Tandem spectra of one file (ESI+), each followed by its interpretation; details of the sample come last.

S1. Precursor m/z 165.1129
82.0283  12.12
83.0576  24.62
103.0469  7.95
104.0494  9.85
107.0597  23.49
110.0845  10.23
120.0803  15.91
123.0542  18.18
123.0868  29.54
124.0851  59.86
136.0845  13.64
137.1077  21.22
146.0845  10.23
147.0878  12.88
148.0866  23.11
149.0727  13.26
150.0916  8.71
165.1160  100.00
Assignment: Losses from the precursor: NH3 to 148.0866. Small ions: 137.1077 C8H13N2+, 107.0597 C6H7N2+, 104.0494 C7H6N+. Eluted at 597 s.

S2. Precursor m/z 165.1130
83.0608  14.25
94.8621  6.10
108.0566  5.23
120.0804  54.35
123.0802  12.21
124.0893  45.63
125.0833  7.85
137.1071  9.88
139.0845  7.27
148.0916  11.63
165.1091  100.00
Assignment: Small ions: 137.1071 C8H13N2+, 83.0608 C4H7N2+. Eluted at 594 s.

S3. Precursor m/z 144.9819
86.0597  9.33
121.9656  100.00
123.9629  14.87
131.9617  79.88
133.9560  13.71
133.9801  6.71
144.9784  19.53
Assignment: Reads as inorganic or metal-containing ion. Eluted at 559 s.

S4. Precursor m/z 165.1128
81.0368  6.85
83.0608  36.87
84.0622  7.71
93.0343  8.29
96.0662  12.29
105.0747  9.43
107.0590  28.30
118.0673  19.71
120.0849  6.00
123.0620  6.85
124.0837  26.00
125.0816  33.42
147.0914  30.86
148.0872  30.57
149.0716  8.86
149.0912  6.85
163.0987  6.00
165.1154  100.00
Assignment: Possibly a dimer of the ion at 83.0608. Small ions: 83.0608 C4H7N2+. Eluted at 600 s.

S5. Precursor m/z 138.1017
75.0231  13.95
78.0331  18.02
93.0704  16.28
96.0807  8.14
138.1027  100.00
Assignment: Likely formula C7H11N3 ([M+H]+, ion C7H12N3+). Eluted at 596 s.
Peak formulas, by exact mass: 138.1027 C7H12N3+ (precursor); 96.0807 C6H10N+ loss of CH2N2; 78.0331 C5H4N+ loss of C2H8N2
Candidates for C7H11N3 [M+H]+, with the chance of each: 2,4,6-triaminotoluene, Cc1c(N)cc(N)cc1N (37%); N-[1-(methyldiazenyl)ethyl]but-3-en-1-yn-1-amine, C=CC#CNC(C)N=NC (5%); [(aminodiazenyl)-cyclopropylmethylidene]cyclopropane, NN=NC(=C1CC1)C1CC1 (4%); 6,7-diazabicyclo[3.2.2]non-6-en-3-imine, N=C1CC2CCC(C1)N=N2 (3%); not listed (51%)

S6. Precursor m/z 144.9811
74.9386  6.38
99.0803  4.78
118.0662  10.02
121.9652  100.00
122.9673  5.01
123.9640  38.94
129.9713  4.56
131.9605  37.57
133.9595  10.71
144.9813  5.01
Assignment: Reads as inorganic or metal-containing ion. Eluted at 558 s.

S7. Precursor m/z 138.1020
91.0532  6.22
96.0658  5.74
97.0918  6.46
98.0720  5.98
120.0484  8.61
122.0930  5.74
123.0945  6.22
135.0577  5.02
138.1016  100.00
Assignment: Composition C7H12N3+; not identified further. A better scan would help confirm this. Eluted at 598 s.

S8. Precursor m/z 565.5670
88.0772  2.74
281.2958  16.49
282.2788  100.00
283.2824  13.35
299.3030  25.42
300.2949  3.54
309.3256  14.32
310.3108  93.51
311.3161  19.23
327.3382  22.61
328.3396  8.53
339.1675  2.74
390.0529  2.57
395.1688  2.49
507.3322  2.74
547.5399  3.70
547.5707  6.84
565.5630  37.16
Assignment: Likely N-[2-(hexadecanoylamino)ethyl]octadecanamide, CCCCCCCCCCCCCCCCCC(=O)NCCNC(=O)CCCCCCCCCCCCCCC or a close isomer (C36H72N2O2, [M+H]+). Eluted at 571 s.
Peak formulas, by exact mass: 565.5630 C36H73N2O2+ (precursor); 327.3382 C20H43N2O+; 310.3108 C20H40NO+; 309.3256 C20H41N2+; 299.3030 C18H39N2O+; 282.2788 C18H36NO+; 281.2958 C18H37N2+
Candidates for C36H72N2O2 [M+H]+, with the chance of each: N-[2-(hexadecanoylamino)ethyl]octadecanamide, CCCCCCCCCCCCCCCCCC(=O)NCCNC(=O)CCCCCCCCCCCCCCC (72%); not listed (28%)

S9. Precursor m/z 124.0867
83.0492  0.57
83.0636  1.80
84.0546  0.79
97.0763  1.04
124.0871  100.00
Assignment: Composition C6H10N3+; not identified further. Eluted at 579 s.

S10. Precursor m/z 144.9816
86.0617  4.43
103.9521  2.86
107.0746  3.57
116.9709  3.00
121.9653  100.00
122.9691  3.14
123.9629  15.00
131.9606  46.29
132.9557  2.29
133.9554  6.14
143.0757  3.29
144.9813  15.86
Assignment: Reads as inorganic or metal-containing ion. Eluted at 590 s.

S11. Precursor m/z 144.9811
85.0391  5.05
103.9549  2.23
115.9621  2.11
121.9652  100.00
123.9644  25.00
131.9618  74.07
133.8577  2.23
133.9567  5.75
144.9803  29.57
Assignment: Reads as inorganic or metal-containing ion. Eluted at 591 s.

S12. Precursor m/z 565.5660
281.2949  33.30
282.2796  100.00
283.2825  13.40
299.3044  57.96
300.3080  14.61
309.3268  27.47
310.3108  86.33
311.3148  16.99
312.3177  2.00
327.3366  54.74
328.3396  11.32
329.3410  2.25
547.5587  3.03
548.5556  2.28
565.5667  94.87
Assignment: Likely N-[2-(hexadecanoylamino)ethyl]octadecanamide, CCCCCCCCCCCCCCCCCC(=O)NCCNC(=O)CCCCCCCCCCCCCCC or a close isomer (C36H72N2O2, [M+H]+). Likely class: Fatty Acyls. Eluted at 573 s.
Peak formulas, by exact mass: 565.5667 C36H73N2O2+ (precursor); 327.3366 C20H43N2O+; 310.3108 C20H40NO+; 309.3268 C20H41N2+; 299.3044 C18H39N2O+; 282.2796 C18H36NO+; 281.2949 C18H37N2+
Candidates for C36H72N2O2 [M+H]+, with the chance of each: N-[2-(hexadecanoylamino)ethyl]octadecanamide, CCCCCCCCCCCCCCCCCC(=O)NCCNC(=O)CCCCCCCCCCCCCCC (73%); not listed (27%)

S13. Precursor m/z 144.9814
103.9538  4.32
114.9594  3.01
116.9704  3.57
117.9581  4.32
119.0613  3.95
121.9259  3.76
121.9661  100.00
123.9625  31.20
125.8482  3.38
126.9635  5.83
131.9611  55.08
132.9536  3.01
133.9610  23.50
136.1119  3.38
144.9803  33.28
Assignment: Reads as inorganic or metal-containing ion. Eluted at 593 s.

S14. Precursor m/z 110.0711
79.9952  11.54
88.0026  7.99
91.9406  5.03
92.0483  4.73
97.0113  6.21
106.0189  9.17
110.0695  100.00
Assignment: Likely formula C5H7N3 ([M+H]+, ion C5H8N3+). Eluted at 593 s.

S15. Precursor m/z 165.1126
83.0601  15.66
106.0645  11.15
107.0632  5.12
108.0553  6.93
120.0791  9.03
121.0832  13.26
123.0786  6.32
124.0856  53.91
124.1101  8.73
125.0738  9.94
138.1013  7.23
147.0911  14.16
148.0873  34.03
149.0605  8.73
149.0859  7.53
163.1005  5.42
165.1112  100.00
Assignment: Losses from the precursor: HCN to 138.1013. Formula candidates: C8H13N4+ 0.95. Under C8H13N4+: peaks explained: 148.0873 C8H10N3+, 138.1013 C7H12N3+, 124.0856 C6H10N3+, 108.0553 C5H6N3+, 106.0645 C7H8N+, 83.0601 C4H7N2+. Eluted at 596 s.

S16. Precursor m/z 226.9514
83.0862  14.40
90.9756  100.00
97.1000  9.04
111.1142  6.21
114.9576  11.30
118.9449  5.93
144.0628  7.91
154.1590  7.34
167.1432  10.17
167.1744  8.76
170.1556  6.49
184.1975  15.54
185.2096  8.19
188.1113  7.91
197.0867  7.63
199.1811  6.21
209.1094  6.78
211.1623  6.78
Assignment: Reads as salt cluster ion (C3HO4F3Na3+). A better scan would help confirm this. Eluted at 598 s.

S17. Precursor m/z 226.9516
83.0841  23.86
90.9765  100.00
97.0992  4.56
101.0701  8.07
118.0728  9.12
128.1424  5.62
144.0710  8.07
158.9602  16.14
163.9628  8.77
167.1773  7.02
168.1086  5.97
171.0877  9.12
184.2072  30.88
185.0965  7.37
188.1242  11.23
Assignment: Reads as salt cluster ion (C3HO4F3Na3+). Eluted at 599 s.

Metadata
Species named by the depositors: Homo sapiens
Mass spectrometer: maXis
Extract: SPE, 100% methanol elution
Material: culture supernatant
Method: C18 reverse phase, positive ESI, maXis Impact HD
Strain: Staphylococcus epidermidis SK135
Medium: reinforced clostridial medium
Setting: aerobic
Data set: HMP cultures full set
Keywords: bacteria, cultures, gut
Accession: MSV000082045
